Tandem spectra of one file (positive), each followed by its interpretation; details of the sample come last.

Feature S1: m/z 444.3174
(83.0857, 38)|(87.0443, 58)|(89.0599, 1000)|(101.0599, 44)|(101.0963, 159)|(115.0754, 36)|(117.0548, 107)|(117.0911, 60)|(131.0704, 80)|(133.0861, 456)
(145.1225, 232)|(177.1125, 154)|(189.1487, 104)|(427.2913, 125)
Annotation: Ion C20H46NO9+, likely [M+NH4]+ of C20H42O9; structure open. Confidence 0.99. RT = 6.4 min.
Structure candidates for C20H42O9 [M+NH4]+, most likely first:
- CCCCOCCOCCOCCOCCOCCOCCOCCOCCO, p=30%
- CC(C)COCCOCCOCCOCCOCCOCCOCCOCCO, p=5%
- not listed, p=65%
Assigned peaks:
- 87.0443 C4H7O2+
- 89.0599 C4H9O2+
- 101.0599 C5H9O2+
- 101.0963 C6H13O+
- 117.0548 C5H9O3+
- 117.0911 C6H13O2+
- 131.0704 C6H11O3+
- 145.1225 C8H17O2+
- 177.1125 C8H17O4+
- 189.1487 C10H21O3+
- 427.2913 C20H43O9+ loss of NH3

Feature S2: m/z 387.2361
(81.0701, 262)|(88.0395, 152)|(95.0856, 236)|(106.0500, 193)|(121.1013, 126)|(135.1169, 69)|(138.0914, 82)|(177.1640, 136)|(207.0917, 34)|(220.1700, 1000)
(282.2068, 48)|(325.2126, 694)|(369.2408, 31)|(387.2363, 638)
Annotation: Ion formula C18H36NaO7+; adduct and structure open. Another ion of the same compound would help confirm this. Some main peaks are unassigned, so the spectrum may be mixed. RT = 6.5 min

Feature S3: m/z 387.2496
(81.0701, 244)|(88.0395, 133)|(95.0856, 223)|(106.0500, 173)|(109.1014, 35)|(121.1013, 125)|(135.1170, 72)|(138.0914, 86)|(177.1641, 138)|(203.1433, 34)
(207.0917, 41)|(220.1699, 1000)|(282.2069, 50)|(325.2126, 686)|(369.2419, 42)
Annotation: [M+H]+ of C19H34N2O6, probably O=C(NC1CCC(CC2CCC(NC(=O)OCCO)CC2)CC1)OCCO. Confidence 0.72. RT = 6.5 min.
Structure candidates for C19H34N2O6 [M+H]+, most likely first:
- O=C(NC1CCC(CC2CCC(NC(=O)OCCO)CC2)CC1)OCCO, p=72%
- not listed, p=28%
Assigned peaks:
- 81.0701 C6H9+
- 88.0395 C3H6NO2+
- 95.0856 C7H11+
- 106.0500 C3H8NO3+
- 121.1013 C9H13+
- 135.1170 C10H15+
- 138.0914 C8H12NO+
- 177.1641 C13H21+
- 207.0917 C14H11N2+
- 220.1699 C14H22NO+
- 282.2069 C16H28NO3+ (piece *C1CCC(CC2CCC(NC(=O)OCCO)CC2)CC1)
- 325.2126 C17H29N2O4+ (piece *C(=O)NC1CCC(CC2CCC(NC(=O)OCCO)CC2)CC1)

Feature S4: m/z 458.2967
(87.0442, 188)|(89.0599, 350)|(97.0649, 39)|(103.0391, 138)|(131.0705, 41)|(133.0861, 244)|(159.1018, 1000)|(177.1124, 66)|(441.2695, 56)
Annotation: Tentatively CCCCOC(=O)COCCOCCOCCOCCOCCOCCOCCO (C20H40O10, [M+NH4]+). Likely class: Carboxylic acids and derivatives. Confidence 0.57. RT = 6.5 min.
Structure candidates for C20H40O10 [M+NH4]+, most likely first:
- CCCCOC(=O)COCCOCCOCCOCCOCCOCCOCCO, p=57%
- not listed, p=43%
Assigned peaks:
- 87.0442 C4H7O2+
- 89.0599 C4H9O2+
- 103.0391 C4H7O3+
- 131.0705 C6H11O3+
- 159.1018 C8H15O3+
- 177.1124 C8H17O4+
- 441.2695 C20H41O10+ loss of NH3

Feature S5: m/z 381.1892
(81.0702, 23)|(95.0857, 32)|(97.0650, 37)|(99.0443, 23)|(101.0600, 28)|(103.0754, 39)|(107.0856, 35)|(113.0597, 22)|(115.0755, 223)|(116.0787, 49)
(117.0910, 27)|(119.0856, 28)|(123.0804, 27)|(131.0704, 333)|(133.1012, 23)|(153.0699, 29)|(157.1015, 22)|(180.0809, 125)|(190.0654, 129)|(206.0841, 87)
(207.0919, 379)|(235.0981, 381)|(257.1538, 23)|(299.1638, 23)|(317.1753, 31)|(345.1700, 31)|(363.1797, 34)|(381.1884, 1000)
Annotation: Ion formula C18H30NaO7+; adduct and structure open. Another ion of the same compound would help confirm this. RT = 6.6 min

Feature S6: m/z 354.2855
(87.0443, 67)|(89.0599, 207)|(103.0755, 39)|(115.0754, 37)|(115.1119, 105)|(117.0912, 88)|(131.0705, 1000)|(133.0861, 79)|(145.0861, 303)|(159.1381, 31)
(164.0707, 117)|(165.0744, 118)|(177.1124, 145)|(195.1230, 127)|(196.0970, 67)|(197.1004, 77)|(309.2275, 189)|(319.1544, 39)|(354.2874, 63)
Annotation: Ion formula probably C17H40NO6+. This spectrum alone may not be enough to confirm it. Confidence 0.73. RT = 6.6 min.
Assigned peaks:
- 87.0443 C4H7O2+
- 89.0599 C4H9O2+
- 115.1119 C7H15O+
- 117.0912 C6H13O2+
- 131.0705 C6H11O3+
- 145.0861 C7H13O3+
- 177.1124 C8H17O4+
- 195.1230 C8H19O5+
- 309.2275 C15H33O6+ loss of C2H7N
- 354.2874 precursor

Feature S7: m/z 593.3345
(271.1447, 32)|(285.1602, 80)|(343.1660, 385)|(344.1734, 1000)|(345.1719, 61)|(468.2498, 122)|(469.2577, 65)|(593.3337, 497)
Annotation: Ion C33H45N4O6+, likely [M+H]+ of C33H44N4O6; structure open. Confidence 0.74. RT = 6.7 min.
Structure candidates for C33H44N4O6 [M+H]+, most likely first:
- CCC1=C(C)C(Cc2[nH]c(C=C3N=C(CC4NC(=O)C(C)C4CC)C(C)=C3CCC(=O)O)c(CCC(=O)O)c2C)NC1=O (in silico), p=16%
- not listed, p=84%
Assigned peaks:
- 285.1602 C17H21N2O2+
- 343.1660 C19H23N2O4+
- 344.1734 C19H24N2O4+•
- 468.2498 C26H34N3O5+
- 593.3337 precursor

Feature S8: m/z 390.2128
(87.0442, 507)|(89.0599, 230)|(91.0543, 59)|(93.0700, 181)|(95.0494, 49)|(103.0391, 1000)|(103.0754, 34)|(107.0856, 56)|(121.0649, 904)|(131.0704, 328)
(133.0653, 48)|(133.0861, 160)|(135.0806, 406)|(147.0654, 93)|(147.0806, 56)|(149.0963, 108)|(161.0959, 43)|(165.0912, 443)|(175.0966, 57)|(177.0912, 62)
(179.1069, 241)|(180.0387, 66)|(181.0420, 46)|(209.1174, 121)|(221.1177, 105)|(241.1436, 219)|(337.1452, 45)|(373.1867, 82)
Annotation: Tentatively O=C(O)COCCOCCOCCOCCOCCOc1ccccc1 (C18H28O8, [M+NH4]+). Confidence 0.53. RT = 6.8 min.
Structure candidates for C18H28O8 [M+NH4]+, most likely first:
- O=C(O)COCCOCCOCCOCCOCCOc1ccccc1, p=53%
- not listed, p=47%
Assigned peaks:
- 87.0442 C4H7O2+
- 89.0599 C4H9O2+
- 91.0543 C7H7+
- 93.0700 C7H9+
- 95.0494 C6H7O+
- 103.0391 C4H7O3+
- 107.0856 C8H11+
- 121.0649 C8H9O+
- 131.0704 C6H11O3+
- 133.0653 C9H9O+
- 135.0806 C9H11O+
- 147.0654 C6H11O4+
- 147.0806 C10H11O+
- 149.0963 C10H13O+
- 161.0959 C11H13O+
- 165.0912 C10H13O2+
- 175.0966 C8H15O4+
- 177.0912 C11H13O2+
- 179.1069 C11H15O2+
- 209.1174 C12H17O3+
- 241.1436 C13H21O4+
- 373.1867 C18H29O8+ loss of NH3

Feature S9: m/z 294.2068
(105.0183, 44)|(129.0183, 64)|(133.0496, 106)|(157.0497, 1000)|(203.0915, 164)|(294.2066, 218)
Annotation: Ion formula C17H28NO3+; adduct and structure open. This scan alone may not settle the call. Some main peaks are unassigned, so the spectrum may be mixed. RT = 6.8 min

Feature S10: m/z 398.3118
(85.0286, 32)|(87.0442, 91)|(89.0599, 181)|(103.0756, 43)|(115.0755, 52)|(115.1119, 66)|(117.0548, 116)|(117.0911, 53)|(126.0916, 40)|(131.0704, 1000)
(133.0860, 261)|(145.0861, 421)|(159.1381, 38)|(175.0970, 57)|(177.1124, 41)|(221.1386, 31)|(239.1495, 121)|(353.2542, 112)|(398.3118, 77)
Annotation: Ion formula probably C19H44NO7+. Confidence 0.51. RT = 6.8 min.
Assigned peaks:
- 87.0442 C4H7O2+
- 89.0599 C4H9O2+
- 103.0756 C5H11O2+
- 115.0755 C6H11O2+
- 115.1119 C7H15O+
- 117.0548 C5H9O3+
- 117.0911 C6H13O2+
- 131.0704 C6H11O3+
- 145.0861 C7H13O3+
- 175.0970 C8H15O4+
- 177.1124 C8H17O4+
- 239.1495 C10H23O6+
- 353.2542 C17H37O7+ loss of C2H7N
- 398.3118 precursor

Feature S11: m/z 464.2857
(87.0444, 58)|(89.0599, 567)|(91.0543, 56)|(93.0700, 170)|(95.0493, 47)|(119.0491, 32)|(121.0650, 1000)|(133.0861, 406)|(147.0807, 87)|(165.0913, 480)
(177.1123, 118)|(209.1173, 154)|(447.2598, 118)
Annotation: Tentatively OCCOCCOCCOCCOCCOCCOCCOCCOc1ccccc1 (C22H38O9, [M+NH4]+). Confidence 0.68. RT = 6.9 min.
Structure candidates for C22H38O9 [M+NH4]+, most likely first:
- OCCOCCOCCOCCOCCOCCOCCOCCOc1ccccc1, p=68%
- not listed, p=32%
Assigned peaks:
- 87.0444 C4H7O2+
- 89.0599 C4H9O2+
- 91.0543 C7H7+
- 93.0700 C7H9+
- 95.0493 C6H7O+
- 121.0650 C8H9O+
- 147.0807 C10H11O+
- 165.0913 C10H13O2+
- 177.1123 C8H17O4+
- 209.1173 C12H17O3+
- 447.2598 C22H39O9+ loss of NH3

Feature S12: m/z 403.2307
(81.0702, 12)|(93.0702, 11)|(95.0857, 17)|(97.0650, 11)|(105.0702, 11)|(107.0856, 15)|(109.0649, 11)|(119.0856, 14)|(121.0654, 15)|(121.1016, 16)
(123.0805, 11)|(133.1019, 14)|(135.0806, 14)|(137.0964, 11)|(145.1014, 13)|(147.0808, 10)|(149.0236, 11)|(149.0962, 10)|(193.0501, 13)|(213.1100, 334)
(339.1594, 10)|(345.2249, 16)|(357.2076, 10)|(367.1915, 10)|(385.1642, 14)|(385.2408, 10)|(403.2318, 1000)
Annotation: Ion formula probably C18H36NaO8+. Another ion of the same compound would help confirm this. Confidence 0.66. RT = 6.9 min.
Assigned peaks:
- 95.0857 C7H11+
- 107.0856 C8H11+
- 119.0856 C9H11+
- 121.0654 C8H9O+
- 121.1016 C9H13+
- 135.0806 C9H11O+
- 213.1100 C9H18NaO4+
- 345.2249 C16H34NaO6+ loss of C2H2O2
- 403.2318 precursor

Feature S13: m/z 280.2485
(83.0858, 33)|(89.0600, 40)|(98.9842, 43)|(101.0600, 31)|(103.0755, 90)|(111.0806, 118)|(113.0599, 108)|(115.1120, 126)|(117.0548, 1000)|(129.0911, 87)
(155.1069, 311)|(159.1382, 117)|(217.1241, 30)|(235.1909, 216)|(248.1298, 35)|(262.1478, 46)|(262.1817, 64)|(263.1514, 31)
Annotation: Ion formula probably C14H34NO4+. This spectrum alone may not be enough to confirm it. Confidence 0.74. RT = 7.0 min.
Structure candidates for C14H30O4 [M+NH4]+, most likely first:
- 1-[2-[2-(2-butoxyethoxy)ethoxy]ethoxy]butane, CCCCOCCOCCOCCOCCCC, p=44%
- CC(C)COCCOCCOCCOCC(C)C, p=3%
- not listed, p=53%
Assigned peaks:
- 103.0755 C5H11O2+
- 111.0806 C7H11O+
- 113.0599 C6H9O2+
- 115.1120 C7H15O+
- 117.0548 C5H9O3+
- 129.0911 C7H13O2+
- 235.1909 C12H27O4+ loss of C2H7N

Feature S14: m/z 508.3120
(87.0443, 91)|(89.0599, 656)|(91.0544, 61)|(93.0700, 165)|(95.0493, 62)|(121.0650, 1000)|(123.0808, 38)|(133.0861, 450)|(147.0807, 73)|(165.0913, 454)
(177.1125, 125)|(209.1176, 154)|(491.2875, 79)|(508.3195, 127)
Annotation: [M+NH4]+ of C24H42O10, probably OCCOCCOCCOCCOCCOCCOCCOCCOCCOc1ccccc1. Confidence 0.76. RT = 7.0 min.
Structure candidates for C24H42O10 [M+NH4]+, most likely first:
- OCCOCCOCCOCCOCCOCCOCCOCCOCCOc1ccccc1, p=76%
- not listed, p=24%
Assigned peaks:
- 87.0443 C4H7O2+
- 89.0599 C4H9O2+ (piece *CCOCCO)
- 91.0544 C7H7+
- 93.0700 C7H9+
- 95.0493 C6H7O+ (piece *Oc1ccccc1)
- 121.0650 C8H9O+ (piece *CCOc1ccccc1)
- 147.0807 C10H11O+
- 165.0913 C10H13O2+ (piece *CCOCCOc1ccccc1)
- 177.1125 C8H17O4+ (piece *CCOCCOCCOCCO)
- 209.1176 C12H17O3+ (piece *CCOCCOCCOc1ccccc1)

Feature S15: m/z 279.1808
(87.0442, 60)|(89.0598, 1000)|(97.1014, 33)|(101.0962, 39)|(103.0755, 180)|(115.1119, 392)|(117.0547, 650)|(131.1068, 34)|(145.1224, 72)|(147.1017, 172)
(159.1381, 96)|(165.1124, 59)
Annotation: Ion C13H27O6+, likely [M+H]+ of C13H26O6; structure open. Confidence 0.88. RT = 7.1 min.
Assigned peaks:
- 87.0442 C4H7O2+
- 89.0598 C4H9O2+
- 103.0755 C5H11O2+
- 115.1119 C7H15O+
- 117.0547 C5H9O3+
- 145.1224 C8H17O2+
- 147.1017 C7H15O3+
- 159.1381 C9H19O2+
- 165.1124 C7H17O4+

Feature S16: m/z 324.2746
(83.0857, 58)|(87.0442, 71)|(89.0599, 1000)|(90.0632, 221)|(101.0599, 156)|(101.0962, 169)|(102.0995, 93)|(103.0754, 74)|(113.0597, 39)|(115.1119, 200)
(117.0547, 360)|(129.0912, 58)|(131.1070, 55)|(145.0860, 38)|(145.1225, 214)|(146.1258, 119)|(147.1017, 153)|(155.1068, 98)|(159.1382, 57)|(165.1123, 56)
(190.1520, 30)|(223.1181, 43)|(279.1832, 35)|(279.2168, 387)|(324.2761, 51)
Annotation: Precursor loses C2H7N to 279.2168. Fragments with one fitting formula: 165.1123 C7H17O4+, 117.0547 C5H9O3+, 115.1119 C7H15O+, 103.0754 C5H11O2+, 101.0962 C6H13O+, 101.0599 C5H9O2+, 89.0599 C4H9O2+, 87.0442 C4H7O2+, 83.0857 C6H11+. No confident formula. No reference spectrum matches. RT = 7.1 min

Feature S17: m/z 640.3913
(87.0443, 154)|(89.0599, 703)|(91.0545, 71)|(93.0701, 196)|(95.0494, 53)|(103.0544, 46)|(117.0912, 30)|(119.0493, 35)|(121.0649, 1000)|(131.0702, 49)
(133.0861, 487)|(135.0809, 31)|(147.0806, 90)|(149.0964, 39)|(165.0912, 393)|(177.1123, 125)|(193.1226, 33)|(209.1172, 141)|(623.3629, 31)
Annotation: [M+NH4]+ of C30H54O13, probably OCCOCCOCCOCCOCCOCCOCCOCCOCCOCCOCCOCCOc1ccccc1. Confidence 0.75. RT = 7.2 min.
Structure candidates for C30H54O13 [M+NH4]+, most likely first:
- OCCOCCOCCOCCOCCOCCOCCOCCOCCOCCOCCOCCOc1ccccc1, p=75%
- not listed, p=25%
Assigned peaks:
- 87.0443 C4H7O2+
- 89.0599 C4H9O2+ (piece *CCOCCO)
- 91.0545 C7H7+
- 93.0701 C7H9+
- 95.0494 C6H7O+ (piece *Oc1ccccc1)
- 103.0544 C8H7+
- 121.0649 C8H9O+ (piece *CCOc1ccccc1)
- 131.0702 C6H11O3+
- 147.0806 C10H11O+
- 165.0912 C10H13O2+ (piece *CCOCCOc1ccccc1)
- 177.1123 C8H17O4+ (piece *CCOCCOCCOCCO)
- 209.1172 C12H17O3+ (piece *CCOCCOCCOc1ccccc1)

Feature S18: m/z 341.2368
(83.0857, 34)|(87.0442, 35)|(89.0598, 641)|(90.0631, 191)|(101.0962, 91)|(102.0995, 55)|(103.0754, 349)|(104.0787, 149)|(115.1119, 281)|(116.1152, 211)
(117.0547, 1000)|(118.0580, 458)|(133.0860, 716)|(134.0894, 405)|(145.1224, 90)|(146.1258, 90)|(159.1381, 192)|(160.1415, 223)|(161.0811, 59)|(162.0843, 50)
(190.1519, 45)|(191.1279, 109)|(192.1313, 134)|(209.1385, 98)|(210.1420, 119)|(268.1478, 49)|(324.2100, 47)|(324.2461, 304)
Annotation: Ion C15H34NO7+, likely [M+NH4]+ of C15H30O7; structure open. What was isolated is the M+1 isotope of that ion. Confidence 0.79. RT = 7.2 min

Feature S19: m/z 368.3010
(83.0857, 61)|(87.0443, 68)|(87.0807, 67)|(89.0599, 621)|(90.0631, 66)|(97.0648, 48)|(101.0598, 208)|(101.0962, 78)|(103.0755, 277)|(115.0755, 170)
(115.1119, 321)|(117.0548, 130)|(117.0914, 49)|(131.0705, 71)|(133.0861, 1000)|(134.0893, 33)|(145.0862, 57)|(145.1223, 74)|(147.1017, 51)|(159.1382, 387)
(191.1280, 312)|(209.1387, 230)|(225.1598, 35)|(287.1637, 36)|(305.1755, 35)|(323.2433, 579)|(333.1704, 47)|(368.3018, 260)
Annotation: Ion C18H42NO6+, likely [M+NH4]+ of C18H38O6; structure open. Confidence 0.82. RT = 7.3 min.
Assigned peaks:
- 83.0857 C6H11+
- 87.0443 C4H7O2+
- 87.0807 C5H11O+
- 89.0599 C4H9O2+
- 97.0648 C6H9O+
- 101.0598 C5H9O2+
- 101.0962 C6H13O+
- 103.0755 C5H11O2+
- 115.0755 C6H11O2+
- 115.1119 C7H15O+
- 117.0548 C5H9O3+
- 117.0914 C6H13O2+
- 131.0705 C6H11O3+
- 145.0862 C7H13O3+
- 145.1223 C8H17O2+
- 147.1017 C7H15O3+
- 159.1382 C9H19O2+
- 191.1280 C9H19O4+
- 209.1387 C9H21O5+
- 323.2433 C16H35O6+ loss of C2H7N
- 368.3018 precursor

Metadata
Source given for the study: environmental samples
Acquired on: Q Exactive
Study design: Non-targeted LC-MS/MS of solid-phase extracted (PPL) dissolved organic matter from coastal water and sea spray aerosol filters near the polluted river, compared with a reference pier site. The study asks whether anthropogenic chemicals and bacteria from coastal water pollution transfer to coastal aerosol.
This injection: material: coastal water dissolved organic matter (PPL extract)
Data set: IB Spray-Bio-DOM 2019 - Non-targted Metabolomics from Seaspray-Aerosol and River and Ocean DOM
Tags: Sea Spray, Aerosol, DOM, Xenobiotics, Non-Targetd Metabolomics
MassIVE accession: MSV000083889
